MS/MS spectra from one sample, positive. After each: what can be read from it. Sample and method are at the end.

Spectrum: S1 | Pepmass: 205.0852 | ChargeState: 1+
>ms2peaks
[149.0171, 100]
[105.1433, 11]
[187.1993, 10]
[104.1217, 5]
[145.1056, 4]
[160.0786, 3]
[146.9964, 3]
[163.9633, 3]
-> Ion formula probably C12H13O3+. This scan alone may not settle the call. Much of the strong signal is not assigned to this ion. Elutes at 14.2 min.

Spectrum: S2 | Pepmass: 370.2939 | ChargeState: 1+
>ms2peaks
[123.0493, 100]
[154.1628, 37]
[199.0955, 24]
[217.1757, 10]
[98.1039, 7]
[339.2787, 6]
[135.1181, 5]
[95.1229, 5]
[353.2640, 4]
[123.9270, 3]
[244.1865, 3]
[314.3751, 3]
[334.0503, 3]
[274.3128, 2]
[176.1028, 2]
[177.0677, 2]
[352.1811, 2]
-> Ion formula probably C21H40NO4+. Much of the strong signal is not assigned to this ion. Elutes at 14.2 min.

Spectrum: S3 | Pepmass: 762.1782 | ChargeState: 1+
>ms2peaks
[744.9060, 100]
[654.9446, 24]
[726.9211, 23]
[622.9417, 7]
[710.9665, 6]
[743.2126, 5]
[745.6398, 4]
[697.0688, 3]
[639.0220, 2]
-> Likely siloxane background ion. This scan alone may not settle the call. Elutes at 14.5 min.

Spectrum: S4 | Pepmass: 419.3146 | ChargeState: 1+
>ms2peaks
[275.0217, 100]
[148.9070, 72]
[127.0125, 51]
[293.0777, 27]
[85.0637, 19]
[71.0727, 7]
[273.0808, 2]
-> The ion is C26H43O4+. This scan alone may not settle the call. Much of the strong signal is not assigned to this ion. Elutes at 14.5 min.

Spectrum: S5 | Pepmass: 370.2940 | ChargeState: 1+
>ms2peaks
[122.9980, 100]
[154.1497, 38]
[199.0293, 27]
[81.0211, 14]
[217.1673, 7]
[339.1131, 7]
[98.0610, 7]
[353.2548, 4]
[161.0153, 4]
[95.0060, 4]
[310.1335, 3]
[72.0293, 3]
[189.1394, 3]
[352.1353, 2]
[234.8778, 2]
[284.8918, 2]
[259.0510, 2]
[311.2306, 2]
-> Ion formula probably C21H40NO4+. This scan alone may not settle the call. Much of the strong signal is not assigned to this ion. Elutes at 14.7 min.

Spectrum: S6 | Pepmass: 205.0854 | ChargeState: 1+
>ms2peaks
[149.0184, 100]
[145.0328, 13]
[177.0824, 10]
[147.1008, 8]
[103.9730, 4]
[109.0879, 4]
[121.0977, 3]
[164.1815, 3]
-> Ion formula probably C12H13O3+. This scan alone may not settle the call. Much of the strong signal is not assigned to this ion. Elutes at 14.7 min.

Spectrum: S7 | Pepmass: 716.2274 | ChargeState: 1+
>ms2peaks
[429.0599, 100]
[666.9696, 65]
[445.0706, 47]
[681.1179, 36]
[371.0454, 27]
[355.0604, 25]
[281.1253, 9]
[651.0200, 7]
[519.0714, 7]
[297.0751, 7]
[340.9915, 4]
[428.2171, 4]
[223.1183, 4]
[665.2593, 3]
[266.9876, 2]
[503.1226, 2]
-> Likely siloxane background ion. This scan alone may not settle the call. Elutes at 14.8 min.

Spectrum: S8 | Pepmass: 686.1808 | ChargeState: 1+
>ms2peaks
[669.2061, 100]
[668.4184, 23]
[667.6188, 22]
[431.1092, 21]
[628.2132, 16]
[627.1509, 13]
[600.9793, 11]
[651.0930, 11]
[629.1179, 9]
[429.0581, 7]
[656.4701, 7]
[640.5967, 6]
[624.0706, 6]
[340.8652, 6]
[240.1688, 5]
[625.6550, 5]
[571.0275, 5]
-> Likely siloxane background ion. This scan alone may not settle the call. Elutes at 14.9 min.

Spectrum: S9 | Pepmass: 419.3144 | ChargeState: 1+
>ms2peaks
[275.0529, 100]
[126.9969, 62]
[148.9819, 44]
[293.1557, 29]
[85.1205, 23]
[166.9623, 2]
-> The ion is C26H43O4+. This scan alone may not settle the call. Much of the strong signal is not assigned to this ion. Elutes at 15.0 min.

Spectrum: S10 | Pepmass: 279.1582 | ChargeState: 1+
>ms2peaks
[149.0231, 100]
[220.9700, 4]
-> Ion C16H23O4+, likely [M+H]+ of C16H22O4; structure open. Class: Benzene and substituted derivatives. Elutes at 15.1 min.
Possible structures for C16H22O4 [M+H]+ (probability): Dibutyl phthalate, CCCCOC(=O)c1ccccc1C(=O)OCCCC 20% | Octyl hydrogen phthalate, CCCCCCCCOC(=O)c1ccccc1C(=O)O 7% | Diisobutyl phthalate, CC(C)COC(=O)c1ccccc1C(=O)OCC(C)C 7% | not listed 66%
Peak assignments: 149.0231 = C8H5O3+

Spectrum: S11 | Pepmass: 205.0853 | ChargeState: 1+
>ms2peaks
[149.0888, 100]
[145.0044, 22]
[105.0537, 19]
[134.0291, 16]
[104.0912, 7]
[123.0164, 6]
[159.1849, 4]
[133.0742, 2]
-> Ion formula probably C12H13O3+. This scan alone may not settle the call. Much of the strong signal is not assigned to this ion. Elutes at 15.2 min.

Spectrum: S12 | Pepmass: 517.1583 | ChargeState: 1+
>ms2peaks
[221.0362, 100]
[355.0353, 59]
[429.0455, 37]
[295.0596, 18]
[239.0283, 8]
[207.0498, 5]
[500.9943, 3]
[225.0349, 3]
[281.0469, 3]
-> Likely siloxane background ion. This scan alone may not settle the call. Elutes at 15.3 min.

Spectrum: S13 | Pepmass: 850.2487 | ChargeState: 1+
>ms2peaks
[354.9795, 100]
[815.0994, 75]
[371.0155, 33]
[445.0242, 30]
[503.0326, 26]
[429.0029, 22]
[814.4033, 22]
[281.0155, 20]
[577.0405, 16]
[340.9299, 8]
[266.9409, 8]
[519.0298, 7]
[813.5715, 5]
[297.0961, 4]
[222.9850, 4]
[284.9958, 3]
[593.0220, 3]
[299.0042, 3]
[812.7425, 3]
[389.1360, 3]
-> Likely siloxane background ion. This scan alone may not settle the call. Elutes at 15.4 min.

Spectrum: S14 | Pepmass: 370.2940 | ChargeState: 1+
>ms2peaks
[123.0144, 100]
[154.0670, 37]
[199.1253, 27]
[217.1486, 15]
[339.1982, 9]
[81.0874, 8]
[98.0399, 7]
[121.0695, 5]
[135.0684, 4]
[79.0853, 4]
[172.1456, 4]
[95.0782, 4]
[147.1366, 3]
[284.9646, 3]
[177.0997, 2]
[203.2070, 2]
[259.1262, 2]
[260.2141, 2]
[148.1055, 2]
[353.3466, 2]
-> Ion formula probably C21H40NO4+. This scan alone may not settle the call. Much of the strong signal is not assigned to this ion. Elutes at 15.4 min.

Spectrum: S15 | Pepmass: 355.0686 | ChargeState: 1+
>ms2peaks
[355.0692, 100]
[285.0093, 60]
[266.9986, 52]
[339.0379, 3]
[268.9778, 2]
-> Likely siloxane background ion. Elutes at 15.5 min.

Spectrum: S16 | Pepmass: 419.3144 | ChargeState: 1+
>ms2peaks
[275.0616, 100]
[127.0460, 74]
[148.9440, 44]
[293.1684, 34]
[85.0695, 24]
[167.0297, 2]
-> Ion formula probably C26H43O4+. This scan alone may not settle the call. Much of the strong signal is not assigned to this ion. Elutes at 15.6 min.

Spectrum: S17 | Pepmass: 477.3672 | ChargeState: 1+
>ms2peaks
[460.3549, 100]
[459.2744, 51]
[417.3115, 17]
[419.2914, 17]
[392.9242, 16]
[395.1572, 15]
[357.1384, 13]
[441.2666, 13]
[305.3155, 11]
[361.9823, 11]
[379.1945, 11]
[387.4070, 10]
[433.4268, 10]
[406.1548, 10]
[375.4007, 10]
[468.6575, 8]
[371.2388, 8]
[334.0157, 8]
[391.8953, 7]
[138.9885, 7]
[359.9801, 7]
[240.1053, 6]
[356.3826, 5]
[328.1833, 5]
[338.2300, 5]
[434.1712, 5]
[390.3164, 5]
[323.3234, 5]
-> Ion formula probably C28H49N2O4+. This scan alone may not settle the call. Much of the strong signal is not assigned to this ion. Elutes at 15.7 min.

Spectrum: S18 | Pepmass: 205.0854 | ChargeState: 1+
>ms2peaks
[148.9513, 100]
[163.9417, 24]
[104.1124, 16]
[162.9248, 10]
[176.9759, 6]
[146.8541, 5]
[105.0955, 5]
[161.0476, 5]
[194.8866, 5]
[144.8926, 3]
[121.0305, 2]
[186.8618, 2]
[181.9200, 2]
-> Ion formula probably C12H13O3+. This scan alone may not settle the call. Much of the strong signal is not assigned to this ion. Elutes at 15.8 min.

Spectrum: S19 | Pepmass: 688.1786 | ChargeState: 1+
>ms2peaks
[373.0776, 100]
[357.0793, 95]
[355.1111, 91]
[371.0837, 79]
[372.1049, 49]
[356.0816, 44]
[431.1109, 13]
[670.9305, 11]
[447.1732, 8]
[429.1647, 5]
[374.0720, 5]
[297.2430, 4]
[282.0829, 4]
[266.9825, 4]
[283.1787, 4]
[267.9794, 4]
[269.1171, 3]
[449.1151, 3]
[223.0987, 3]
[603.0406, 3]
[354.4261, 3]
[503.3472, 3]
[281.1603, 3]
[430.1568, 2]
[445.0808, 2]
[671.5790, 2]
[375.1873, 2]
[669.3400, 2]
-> Likely siloxane background ion. This scan alone may not settle the call. Elutes at 15.9 min.

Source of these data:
Mass spectrometer: LTQ Velos ETD
Study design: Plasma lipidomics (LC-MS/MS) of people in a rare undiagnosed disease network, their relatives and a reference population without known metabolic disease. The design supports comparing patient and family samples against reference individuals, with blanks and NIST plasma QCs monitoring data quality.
Method: LC-MS/MS lipidomics positive mode
Run type: blank
Study: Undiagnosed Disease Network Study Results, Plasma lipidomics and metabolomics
